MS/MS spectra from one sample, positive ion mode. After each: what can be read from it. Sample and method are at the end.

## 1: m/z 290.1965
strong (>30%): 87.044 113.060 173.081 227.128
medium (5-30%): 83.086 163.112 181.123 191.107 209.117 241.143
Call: Ion C14H28NO5+, likely [M+NH4]+ of C14H24O5; structure open. (p = 0.83). Elutes at 9.2 min.
Fragment ions: 83.086: C6H11+; 87.044: C4H7O2+; 113.060: C6H9O2+; 163.112: C11H15O+; 173.081: C8H13O4+; 181.123: C11H17O2+; 191.107: C12H15O2+; 209.117: C12H17O3+; 227.128: C12H19O4+; 241.143: C13H21O4+

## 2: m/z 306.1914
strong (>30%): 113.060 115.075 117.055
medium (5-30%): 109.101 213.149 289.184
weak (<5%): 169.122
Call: Ion C14H28NO6+, likely [M+NH4]+ of C14H24O6; structure open. (p = 0.86). Elutes at 8.9 min.
Fragment ions: 109.101: C8H13+; 113.060: C6H9O2+; 115.075: C6H11O2+; 117.055: C5H9O3+; 169.122: C10H17O2+; 213.149: C12H21O3+

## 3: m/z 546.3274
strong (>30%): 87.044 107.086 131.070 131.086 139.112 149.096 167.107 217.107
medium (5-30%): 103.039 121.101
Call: Ion C27H48NO10+, likely [M+NH4]+ of C27H44O10; structure open. (p = 0.85). Elutes at 9.2 min.
Fragment ions: 87.044: C4H7O2+; 103.039: C4H7O3+; 107.086: C8H11+; 121.101: C9H13+; 131.070: C6H11O3+; 131.086: C10H11+; 139.112: C9H15O+; 149.096: C10H13O+; 167.107: C10H15O2+; 217.107: C10H17O5+

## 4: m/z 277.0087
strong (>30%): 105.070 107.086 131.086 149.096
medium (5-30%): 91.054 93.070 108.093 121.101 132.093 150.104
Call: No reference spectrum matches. Formula: undetermined. Elutes at 9.3 min.

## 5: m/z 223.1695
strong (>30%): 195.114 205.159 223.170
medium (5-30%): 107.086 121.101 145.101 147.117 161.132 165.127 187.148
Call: Ion formula C14H23O2+; adduct and structure open. (p = 1.00). Elutes at 8.9 min.
Fragment ions: 107.086: C8H11+; 121.101: C9H13+; 145.101: C11H13+; 147.117: C11H15+; 161.132: C12H17+; 165.127: C11H17O+; 187.148: C14H19+; 205.159: C14H21O+; 223.170: C14H23O2+ (precursor)

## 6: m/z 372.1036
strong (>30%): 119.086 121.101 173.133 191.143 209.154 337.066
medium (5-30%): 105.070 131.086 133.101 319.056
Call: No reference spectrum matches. Formula: undetermined. Mass differences fit H2O + NH3 to 337.066. Small ions: 133.101 C10H13+, 131.086 C10H11+, 121.101 C9H13+, 119.086 C9H11+, 105.070 C8H9+. Elutes at 8.9 min.

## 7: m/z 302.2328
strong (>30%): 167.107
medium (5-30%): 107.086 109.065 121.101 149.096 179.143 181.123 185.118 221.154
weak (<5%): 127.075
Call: Ion C16H32NO4+, likely [M+NH4]+ of C16H28O4; structure open. Much of the strong signal is not assigned to this ion. Elutes at 8.9 min.

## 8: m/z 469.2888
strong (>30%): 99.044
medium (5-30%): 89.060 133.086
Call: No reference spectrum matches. Ranked ion formulas (unconfirmed): C22H42N2NaO7+ 0.09. Small ions: 133.086 C6H13O3+, 99.044 C5H7O2+, 89.060 C4H9O2+. Possible markers: 89.060 (polyethylene glycol unit). Elutes at 8.6 min.

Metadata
Source given for the study: environmental samples
Mass spectrometer: Q Exactive
Study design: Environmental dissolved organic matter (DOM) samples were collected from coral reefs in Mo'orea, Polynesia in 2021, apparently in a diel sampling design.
Setting: coral reef
Material: reef water dissolved organic matter
Data set: Moorea2021 Diel PearlJam Recharge
Repository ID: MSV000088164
